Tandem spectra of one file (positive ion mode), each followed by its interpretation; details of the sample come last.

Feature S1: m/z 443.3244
[70.066:133] C4H8N+
[72.081:172] C4H10N+
[86.097:999] C5H12N+
[110.071:114] C5H8N3+
[120.081:625]
[130.088:114] C6H12NO2+
[132.103:116] C6H14NO2+
[136.077:659] C8H10NO+
[159.091:179] C10H11N2+
[166.088:131] C9H12NO2+
[169.134:165] C9H17N2O+
[171.151:295] C9H19N2O+
[173.131:261] C8H17N2O2+
[183.151:251] C10H19N2O+
[185.166:846] C10H21N2O+
[186.168:144]
[187.144:82] C9H19N2O2+
[197.129:127] C10H17N2O2+
[199.145:145] C10H19N2O2+
[199.183:160] C11H23N2O+
[201.126:85] C9H17N2O3+
[211.146:153] C11H19N2O2+
[213.162:453] C11H21N2O2+
[215.140:91] C10H19N2O3+
[227.103:91] C10H15N2O4+
[231.173:242] C11H23N2O3+
[245.188:182] C12H25N2O3+
[249.162:97]
Result: Ion formula probably C22H43N4O5+. Elutes at 230 s.

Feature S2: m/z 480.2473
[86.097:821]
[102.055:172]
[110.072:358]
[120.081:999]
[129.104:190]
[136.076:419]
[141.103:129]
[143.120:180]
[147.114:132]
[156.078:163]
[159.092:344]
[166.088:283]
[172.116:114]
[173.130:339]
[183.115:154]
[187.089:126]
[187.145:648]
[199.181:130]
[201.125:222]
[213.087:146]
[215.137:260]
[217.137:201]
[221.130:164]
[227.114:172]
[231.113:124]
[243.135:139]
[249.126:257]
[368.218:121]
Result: Fragments with one fitting formula: 143.120 C7H15N2O+, 129.104 C6H13N2O+, 102.055 C4H8NO2+, 86.097 C5H12N+. Elutes at 230 s.

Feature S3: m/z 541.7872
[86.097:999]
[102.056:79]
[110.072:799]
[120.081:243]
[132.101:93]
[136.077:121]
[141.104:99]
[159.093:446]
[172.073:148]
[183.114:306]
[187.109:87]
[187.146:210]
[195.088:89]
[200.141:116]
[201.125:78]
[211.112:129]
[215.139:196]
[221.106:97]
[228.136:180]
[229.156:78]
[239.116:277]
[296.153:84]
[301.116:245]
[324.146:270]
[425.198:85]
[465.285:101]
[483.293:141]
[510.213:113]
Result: Fragments with one fitting formula: 141.104 C7H13N2O+, 102.056 C4H8NO2+, 86.097 C5H12N+. Elutes at 231 s.

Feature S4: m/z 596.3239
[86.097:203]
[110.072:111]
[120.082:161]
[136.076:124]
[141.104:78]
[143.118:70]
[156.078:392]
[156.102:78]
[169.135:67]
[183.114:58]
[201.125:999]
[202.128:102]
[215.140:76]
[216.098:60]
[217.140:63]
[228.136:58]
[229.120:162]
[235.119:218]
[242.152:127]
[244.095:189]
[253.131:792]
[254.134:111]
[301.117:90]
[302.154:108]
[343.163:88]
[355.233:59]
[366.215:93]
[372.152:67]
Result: Fragments with one fitting formula: 86.097 C5H12N+. Elutes at 235 s.

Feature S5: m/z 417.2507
[72.081:94] C4H10N+
[86.097:437] C5H12N+
[99.090:64]
[110.071:204] C5H8N3+
[112.111:63]
[120.082:145]
[127.088:466] C6H11N2O+
[128.090:55]
[129.102:56] C6H13N2O+
[130.065:225] C9H8N+
[132.082:223] C9H10N+
[136.077:90] C8H10NO+
[141.102:66] C7H13N2O+
[143.119:237] C7H15N2O+
[144.081:185] C10H10N+
[159.093:999] C10H11N2+
[160.097:136]
[170.062:191] C11H8NO+
[171.115:92] C8H15N2O2+
[185.168:59]
[187.088:183] C11H11N2O+
[188.071:66] C11H10NO2+
[213.140:101] C14H17N2+
[215.142:94] C10H19N2O3+
[229.156:81] C11H21N2O3+
[258.164:213]
[301.156:299] C17H21N2O3+
[415.265:60]
Result: Likely formula C22H32N4O4 ([M+H]+, ion C22H33N4O4+). Likely class: Polypeptides. Elutes at 235 s.
Ranked candidates for C22H32N4O4 [M+H]+: CC(C)CC(NC(=O)C(Cc1c[nH]c2ccccc12)NC(=O)C(N)C(C)C)C(=O)O: 0.08 | CCC(C)C(NC(=O)C(Cc1c[nH]c2ccccc12)NC(=O)C(N)C(C)C)C(=O)O: 0.05 | other: 0.87

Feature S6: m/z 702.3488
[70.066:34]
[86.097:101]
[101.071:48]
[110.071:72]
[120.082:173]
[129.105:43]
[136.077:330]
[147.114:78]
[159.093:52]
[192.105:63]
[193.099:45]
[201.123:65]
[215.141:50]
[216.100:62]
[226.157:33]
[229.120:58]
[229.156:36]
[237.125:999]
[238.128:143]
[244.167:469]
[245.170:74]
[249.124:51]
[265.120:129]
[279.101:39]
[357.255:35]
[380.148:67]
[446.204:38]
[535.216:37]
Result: Fragments with one fitting formula: 86.097 C5H12N+. Tentative formulas, best first: C32H52N3O14+ (score 0.08, explains 92%). Elutes at 236 s.

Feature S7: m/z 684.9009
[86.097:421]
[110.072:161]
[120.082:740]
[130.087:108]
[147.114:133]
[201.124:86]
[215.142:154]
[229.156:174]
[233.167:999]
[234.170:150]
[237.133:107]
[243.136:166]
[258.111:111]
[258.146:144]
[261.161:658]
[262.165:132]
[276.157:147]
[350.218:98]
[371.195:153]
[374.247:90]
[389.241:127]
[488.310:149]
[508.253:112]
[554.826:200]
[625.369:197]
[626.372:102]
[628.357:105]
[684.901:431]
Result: Fragments with one fitting formula: 86.097 C5H12N+. Elutes at 238 s.

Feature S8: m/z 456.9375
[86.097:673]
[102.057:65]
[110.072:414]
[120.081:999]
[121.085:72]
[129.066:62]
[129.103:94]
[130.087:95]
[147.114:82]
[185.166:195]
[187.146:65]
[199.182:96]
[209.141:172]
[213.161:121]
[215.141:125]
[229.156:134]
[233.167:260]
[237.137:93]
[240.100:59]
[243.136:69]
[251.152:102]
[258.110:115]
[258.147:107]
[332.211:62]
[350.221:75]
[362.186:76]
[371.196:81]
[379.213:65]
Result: Fragments with one fitting formula: 102.057 C4H8NO2+, 86.097 C5H12N+. Elutes at 239 s.

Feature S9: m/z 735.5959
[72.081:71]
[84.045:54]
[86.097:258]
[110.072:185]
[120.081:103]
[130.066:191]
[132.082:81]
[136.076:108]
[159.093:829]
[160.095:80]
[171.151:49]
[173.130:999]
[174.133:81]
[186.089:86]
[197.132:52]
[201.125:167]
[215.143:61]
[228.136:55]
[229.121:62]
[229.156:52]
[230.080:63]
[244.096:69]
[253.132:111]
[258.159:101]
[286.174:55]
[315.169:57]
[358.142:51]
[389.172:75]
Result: Fragments with one fitting formula: 132.082 C9H10N+, 130.066 C9H8N+, 86.097 C5H12N+, 72.081 C4H10N+. Elutes at 239 s.

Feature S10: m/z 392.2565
[81.071:35]
[86.097:410] C5H12N+
[103.055:37]
[107.085:20]
[110.071:35]
[120.082:999]
[121.085:63]
[130.066:55] C9H8N+
[132.083:31]
[132.103:36]
[136.079:37]
[146.096:29]
[159.080:21]
[159.094:21]
[199.149:21]
[199.182:63] C11H23N2O+
[200.185:21]
[233.130:45] C13H17N2O2+
[233.167:200] C14H21N2O+
[234.171:43]
[245.189:32]
[261.161:25]
[279.173:22]
[342.243:25]
[355.078:26]
[357.081:21]
[359.276:25]
Result: Tentatively Phe-Leu-Ile, CCC(C)C(NC(=O)C(CC(C)C)NC(=O)C(N)Cc1ccccc1)C(=O)O or a related isomer (C21H33N3O4, [M+H]+). Likely class: Polypeptides. Elutes at 241 s.

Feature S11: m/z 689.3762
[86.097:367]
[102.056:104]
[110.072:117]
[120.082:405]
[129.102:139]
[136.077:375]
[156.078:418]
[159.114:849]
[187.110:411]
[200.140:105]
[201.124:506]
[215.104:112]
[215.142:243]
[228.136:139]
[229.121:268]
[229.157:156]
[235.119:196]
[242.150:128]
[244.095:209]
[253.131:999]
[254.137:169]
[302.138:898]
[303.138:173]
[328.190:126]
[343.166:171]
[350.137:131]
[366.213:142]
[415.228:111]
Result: Fragments with one fitting formula: 102.056 C4H8NO2+, 86.097 C5H12N+. Elutes at 241 s.

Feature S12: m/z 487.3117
[70.065:145] C4H8N+
[86.097:721] C5H12N+
[102.055:88] C4H8NO2+
[110.072:249] C5H8N3+
[120.082:635]
[130.066:118] C9H8N+
[132.103:154] C6H14NO2+
[136.077:128] C8H10NO+
[143.122:123]
[156.079:109]
[157.136:99]
[159.093:420] C10H11N2+
[187.088:114] C11H11N2O+
[187.148:161] C14H19+
[197.131:214]
[215.141:999] C10H19N2O3+
[216.142:130]
[227.096:79]
[229.157:303] C11H21N2O3+
[233.168:113]
[243.136:625] C11H19N2O4+
[244.135:82] C15H18NO2+
[245.189:228] C12H25N2O3+
[258.128:99]
[263.136:114] C9H19N4O5+
[301.160:84]
[484.301:244]
[485.307:161]
Result: Likely formula C23H42N4O7 ([M+H]+, ion C23H43N4O7+). A better scan would help confirm this. Elutes at 241 s.

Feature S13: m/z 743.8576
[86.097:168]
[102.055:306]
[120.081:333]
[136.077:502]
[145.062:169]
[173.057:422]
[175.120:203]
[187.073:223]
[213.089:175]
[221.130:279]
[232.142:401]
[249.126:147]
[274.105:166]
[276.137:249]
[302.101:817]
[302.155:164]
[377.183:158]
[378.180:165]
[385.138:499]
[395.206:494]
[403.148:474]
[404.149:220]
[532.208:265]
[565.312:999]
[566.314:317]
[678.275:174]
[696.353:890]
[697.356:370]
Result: Fragments with one fitting formula: 102.055 C4H8NO2+, 86.097 C5H12N+. Elutes at 244 s.

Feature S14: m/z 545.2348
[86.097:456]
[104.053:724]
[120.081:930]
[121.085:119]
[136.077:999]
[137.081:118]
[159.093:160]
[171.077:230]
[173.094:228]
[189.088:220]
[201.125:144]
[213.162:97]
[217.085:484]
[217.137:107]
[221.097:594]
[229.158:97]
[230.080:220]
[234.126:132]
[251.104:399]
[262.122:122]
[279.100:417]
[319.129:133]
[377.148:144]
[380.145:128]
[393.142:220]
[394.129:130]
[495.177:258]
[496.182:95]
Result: Fragments with one fitting formula: 86.097 C5H12N+. Tentative formulas, best first: C28H37N2O7S+ (score 0.08, explains 100%). Elutes at 245 s.

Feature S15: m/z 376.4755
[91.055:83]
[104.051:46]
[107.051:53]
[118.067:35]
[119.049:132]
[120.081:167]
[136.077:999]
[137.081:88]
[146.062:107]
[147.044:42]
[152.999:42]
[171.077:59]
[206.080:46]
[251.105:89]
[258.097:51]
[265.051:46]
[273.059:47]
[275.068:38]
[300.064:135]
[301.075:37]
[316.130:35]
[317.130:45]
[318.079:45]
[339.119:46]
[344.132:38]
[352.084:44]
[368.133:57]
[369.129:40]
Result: Fragments with one fitting formula: 91.055 C7H7+. Elutes at 246 s.

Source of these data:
Organism: Mus musculus
Mass spectrometer: maXis
Study design: Mouse samples analysed by C18 reversed-phase LC-MS/MS in 96-well plate format as part of a SEED project.
Preparation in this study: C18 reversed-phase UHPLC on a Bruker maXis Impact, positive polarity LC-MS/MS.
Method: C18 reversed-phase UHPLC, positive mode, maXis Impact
Study: SEED - select analysis files
Tags: SEED
